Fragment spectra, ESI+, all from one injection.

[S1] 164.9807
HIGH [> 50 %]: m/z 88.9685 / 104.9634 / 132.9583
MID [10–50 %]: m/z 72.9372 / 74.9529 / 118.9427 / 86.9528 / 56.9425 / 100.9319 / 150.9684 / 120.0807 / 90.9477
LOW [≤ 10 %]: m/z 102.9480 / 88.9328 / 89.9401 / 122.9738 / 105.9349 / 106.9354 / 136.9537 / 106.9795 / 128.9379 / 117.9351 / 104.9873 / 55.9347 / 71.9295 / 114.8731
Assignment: Reads as inorganic or metal-containing ion. (p = 0.80) The spectrum may be mixed. Observed at 205 s. Collision energy 32.

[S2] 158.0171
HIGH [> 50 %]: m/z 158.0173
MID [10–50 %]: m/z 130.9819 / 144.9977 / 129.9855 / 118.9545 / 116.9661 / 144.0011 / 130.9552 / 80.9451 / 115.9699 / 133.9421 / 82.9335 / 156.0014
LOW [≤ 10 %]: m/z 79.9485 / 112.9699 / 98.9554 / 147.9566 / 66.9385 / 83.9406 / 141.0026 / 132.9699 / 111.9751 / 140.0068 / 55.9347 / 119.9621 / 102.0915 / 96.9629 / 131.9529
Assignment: Reads as inorganic or metal-containing ion. (p = 0.65) The spectrum may be mixed. Observed at 206 s. Collision energy 32.

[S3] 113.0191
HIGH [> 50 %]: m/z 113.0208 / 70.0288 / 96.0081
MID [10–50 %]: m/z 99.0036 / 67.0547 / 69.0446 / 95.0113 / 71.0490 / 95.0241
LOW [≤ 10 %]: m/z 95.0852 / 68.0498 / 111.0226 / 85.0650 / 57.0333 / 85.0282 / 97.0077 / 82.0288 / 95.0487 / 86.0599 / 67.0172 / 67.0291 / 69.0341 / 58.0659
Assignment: By mass alone: 57.0333 C3H5O+. The spectrum may be mixed. Observed at 208 s. Collision energy 32.

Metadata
Organism or sample type: Homo sapiens
Instrument: Thermo Q Exactive HF-X Orbitrap
Preparation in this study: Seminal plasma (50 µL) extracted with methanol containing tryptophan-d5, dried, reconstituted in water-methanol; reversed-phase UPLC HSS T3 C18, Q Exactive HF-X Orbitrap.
Material: NIST SRM 1950 blood plasma
Run type: standard
Run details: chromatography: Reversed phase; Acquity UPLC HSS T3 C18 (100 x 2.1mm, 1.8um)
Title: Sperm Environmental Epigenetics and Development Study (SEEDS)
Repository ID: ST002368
